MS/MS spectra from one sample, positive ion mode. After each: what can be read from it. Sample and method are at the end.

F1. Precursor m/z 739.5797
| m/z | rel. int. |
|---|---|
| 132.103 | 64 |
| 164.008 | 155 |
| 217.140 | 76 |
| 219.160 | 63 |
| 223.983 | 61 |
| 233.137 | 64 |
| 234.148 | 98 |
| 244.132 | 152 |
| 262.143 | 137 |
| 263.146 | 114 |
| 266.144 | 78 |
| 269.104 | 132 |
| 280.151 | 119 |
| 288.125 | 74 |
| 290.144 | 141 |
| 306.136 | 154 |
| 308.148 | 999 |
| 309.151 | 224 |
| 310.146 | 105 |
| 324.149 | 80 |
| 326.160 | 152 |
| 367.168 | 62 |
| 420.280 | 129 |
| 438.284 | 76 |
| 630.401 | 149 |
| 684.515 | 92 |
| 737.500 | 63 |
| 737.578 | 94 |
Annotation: Ion formula probably C45H80NaO6+. The call may need more than this one scan. Some main peaks are unassigned, so the spectrum may be mixed. Retention time: 675 s.

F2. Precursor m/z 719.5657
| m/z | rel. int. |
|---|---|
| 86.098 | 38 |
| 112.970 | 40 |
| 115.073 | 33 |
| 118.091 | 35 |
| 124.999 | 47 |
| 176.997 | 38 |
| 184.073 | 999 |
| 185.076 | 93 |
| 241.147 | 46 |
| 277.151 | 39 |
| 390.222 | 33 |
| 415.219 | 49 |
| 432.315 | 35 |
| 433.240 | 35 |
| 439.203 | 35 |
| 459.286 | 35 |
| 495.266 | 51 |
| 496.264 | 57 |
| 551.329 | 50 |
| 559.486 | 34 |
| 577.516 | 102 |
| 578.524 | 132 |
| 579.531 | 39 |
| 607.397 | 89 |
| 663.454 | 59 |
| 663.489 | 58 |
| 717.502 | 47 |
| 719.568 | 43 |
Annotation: Ion formula probably C39H80N2O7P+. A better scan would help confirm this. Retention time: 576 s.
Peak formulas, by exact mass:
184.073 = C5H15NO4P+
578.524 = C33H73NO4P+
719.568 = C39H80N2O7P+ precursor

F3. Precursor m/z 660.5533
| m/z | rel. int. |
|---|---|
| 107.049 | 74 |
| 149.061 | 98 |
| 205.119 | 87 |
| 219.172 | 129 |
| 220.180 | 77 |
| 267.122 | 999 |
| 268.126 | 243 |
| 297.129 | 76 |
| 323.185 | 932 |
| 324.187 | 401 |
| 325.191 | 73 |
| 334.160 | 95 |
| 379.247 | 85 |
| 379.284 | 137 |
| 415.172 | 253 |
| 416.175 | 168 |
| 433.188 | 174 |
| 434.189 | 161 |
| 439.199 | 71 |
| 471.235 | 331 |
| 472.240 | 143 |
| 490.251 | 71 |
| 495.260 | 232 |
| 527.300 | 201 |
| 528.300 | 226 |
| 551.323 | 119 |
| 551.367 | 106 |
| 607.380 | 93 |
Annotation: Tentative formulas, best first: C41H74NO5+, score 0.10. Retention time: 509 s.

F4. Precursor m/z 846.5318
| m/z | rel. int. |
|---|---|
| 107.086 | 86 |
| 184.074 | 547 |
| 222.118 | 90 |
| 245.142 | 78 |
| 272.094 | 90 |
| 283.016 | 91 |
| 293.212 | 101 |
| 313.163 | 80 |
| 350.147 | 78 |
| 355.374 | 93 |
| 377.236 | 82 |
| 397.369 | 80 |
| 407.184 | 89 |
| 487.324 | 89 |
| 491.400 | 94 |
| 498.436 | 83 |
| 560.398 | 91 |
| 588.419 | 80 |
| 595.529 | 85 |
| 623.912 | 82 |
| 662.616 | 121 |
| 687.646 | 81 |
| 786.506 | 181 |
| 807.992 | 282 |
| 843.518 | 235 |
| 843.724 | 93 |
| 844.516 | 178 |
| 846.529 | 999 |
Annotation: Precursor loses C2H4O2 to 786.506. Small ions: 107.086 C8H11+. Retention time: 580 s.

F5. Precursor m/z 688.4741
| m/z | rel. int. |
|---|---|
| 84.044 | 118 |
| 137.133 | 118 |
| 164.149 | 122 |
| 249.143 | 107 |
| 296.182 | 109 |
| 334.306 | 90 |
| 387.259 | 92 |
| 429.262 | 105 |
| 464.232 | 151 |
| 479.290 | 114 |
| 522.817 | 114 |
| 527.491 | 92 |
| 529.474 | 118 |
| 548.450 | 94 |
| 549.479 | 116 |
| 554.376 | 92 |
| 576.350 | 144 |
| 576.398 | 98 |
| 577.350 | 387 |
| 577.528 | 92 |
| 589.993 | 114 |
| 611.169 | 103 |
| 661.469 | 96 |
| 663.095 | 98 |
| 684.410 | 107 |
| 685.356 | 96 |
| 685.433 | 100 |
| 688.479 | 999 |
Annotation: Small ions: 137.133 C10H17+, 84.044 C4H6NO+. Commonly read as 84.044 (glutamate or glutamine fragment), though other structures fit. Retention time: 653 s.

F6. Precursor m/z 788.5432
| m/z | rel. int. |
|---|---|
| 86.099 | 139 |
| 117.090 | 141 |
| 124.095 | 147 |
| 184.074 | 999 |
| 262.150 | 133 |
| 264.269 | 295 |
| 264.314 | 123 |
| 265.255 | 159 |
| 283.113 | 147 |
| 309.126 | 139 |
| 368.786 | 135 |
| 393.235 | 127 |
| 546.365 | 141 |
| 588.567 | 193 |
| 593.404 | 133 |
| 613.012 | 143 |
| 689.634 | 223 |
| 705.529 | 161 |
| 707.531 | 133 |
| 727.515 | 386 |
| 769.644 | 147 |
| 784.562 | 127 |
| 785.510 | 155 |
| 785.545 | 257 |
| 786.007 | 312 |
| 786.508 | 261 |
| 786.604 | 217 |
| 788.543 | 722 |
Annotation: Ion formula probably C42H79NO10P+. Retention time: 631 s.

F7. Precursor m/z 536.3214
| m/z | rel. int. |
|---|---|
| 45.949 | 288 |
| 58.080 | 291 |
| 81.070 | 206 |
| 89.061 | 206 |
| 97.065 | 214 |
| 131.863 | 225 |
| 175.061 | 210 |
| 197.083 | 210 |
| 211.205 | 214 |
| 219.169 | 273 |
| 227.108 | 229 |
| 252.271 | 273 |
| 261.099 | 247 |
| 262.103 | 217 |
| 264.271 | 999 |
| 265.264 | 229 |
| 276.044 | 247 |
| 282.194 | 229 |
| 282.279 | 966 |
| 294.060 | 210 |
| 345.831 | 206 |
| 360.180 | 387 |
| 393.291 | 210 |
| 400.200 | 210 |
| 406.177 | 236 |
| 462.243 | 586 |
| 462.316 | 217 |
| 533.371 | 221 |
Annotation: Small ions: 89.061 C4H9O2+, 81.070 C6H9+. Commonly read as 89.061 (polyethylene glycol unit), though other structures fit. Retention time: 572 s.

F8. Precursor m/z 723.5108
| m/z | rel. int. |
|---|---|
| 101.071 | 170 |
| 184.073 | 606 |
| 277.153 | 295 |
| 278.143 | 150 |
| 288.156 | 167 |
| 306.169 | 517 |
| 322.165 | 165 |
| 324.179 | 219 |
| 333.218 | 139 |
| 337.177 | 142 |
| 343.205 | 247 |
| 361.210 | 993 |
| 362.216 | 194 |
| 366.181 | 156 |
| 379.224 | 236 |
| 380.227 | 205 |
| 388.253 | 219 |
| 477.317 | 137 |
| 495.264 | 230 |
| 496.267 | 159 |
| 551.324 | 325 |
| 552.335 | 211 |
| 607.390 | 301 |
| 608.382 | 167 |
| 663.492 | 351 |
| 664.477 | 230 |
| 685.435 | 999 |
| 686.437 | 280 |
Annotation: Precursor loses C2H4O2 to 663.492. Small ions: 101.071 C4H9N2O+. Retention time: 580 s.

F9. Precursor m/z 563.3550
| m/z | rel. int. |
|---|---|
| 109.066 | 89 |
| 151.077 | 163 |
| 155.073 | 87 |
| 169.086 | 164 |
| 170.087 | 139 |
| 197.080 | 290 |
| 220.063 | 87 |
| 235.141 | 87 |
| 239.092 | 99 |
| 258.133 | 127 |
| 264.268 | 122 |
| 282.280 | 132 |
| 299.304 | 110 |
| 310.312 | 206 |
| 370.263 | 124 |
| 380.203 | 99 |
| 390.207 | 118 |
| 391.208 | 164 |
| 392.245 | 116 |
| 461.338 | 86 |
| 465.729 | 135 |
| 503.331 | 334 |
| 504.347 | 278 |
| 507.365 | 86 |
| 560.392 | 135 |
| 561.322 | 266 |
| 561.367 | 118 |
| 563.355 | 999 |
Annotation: Precursor loses C2H4O2 to 503.331. Small ions: 109.066 C7H9O+. Retention time: 571 s.

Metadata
Organism listed for the study: Homo sapiens
Mass spectrometer: maXis
Preparation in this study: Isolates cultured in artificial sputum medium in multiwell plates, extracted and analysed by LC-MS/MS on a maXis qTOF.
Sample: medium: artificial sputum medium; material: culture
Study: CF Strains ASM Media
Keywords: Cystic Fibrosis, isolates, pathogen
Accession: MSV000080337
